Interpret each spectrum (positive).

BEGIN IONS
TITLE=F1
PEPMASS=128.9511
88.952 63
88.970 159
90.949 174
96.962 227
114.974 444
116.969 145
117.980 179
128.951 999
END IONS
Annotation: Best ion formula, uncertain: C2H3Cl2O2+. A better scan would help confirm this. Much of the strong signal is not assigned to this ion. Eluted at 10.6 min.

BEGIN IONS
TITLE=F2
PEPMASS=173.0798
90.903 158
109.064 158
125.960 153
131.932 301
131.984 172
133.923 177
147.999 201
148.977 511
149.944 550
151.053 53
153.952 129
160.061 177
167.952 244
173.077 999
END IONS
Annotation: Reads as inorganic or metal-containing ion. A better scan would help confirm this. Eluted at 11.4 min.

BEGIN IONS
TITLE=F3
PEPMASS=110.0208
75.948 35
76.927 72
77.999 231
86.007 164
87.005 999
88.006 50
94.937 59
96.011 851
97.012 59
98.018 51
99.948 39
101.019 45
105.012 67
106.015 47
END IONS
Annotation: Reads as magnesium adduct ion (MgC2H4N3O+). A better scan would help confirm this. Eluted at 11.4 min.

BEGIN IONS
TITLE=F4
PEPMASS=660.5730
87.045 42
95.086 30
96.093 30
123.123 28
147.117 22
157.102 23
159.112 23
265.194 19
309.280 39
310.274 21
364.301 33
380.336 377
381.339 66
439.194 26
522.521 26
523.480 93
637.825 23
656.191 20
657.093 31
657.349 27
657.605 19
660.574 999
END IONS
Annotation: Low-mass fragments fit 157.102 C12H13+, 147.117 C11H15+, 95.086 C7H11+, 87.045 C4H7O2+. Eluted at 12.0 min.

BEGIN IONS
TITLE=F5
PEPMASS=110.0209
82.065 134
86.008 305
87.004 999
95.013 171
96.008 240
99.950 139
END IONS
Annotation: Reads as magnesium adduct ion (MgC2H4N3O+). A better scan would help confirm this. Eluted at 12.7 min.

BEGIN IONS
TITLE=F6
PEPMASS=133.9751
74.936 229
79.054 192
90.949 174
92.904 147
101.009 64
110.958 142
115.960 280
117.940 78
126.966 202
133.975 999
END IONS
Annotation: Reads as inorganic or metal-containing ion. A better scan would help confirm this. Eluted at 12.9 min.

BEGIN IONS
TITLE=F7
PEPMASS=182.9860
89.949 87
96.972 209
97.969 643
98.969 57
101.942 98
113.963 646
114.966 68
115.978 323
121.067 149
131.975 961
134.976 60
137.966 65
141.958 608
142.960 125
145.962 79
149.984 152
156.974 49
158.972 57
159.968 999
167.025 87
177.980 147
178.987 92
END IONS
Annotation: Reads as inorganic or metal-containing ion. Eluted at 13.0 min.

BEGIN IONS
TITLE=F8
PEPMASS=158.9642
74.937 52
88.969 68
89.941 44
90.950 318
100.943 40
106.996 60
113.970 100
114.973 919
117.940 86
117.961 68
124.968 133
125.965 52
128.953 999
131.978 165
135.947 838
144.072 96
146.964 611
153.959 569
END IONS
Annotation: Reads as inorganic or metal-containing ion. Eluted at 13.0 min.

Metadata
Organism: Homo sapiens
MS platform: maXis
Study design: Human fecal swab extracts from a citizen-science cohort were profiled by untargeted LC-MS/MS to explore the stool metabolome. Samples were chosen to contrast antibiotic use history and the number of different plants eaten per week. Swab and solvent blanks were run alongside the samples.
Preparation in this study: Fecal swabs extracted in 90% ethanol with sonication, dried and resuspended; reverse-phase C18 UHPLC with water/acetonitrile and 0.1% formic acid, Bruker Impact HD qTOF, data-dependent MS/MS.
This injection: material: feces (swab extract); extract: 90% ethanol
Dataset: AMG 500 09202016
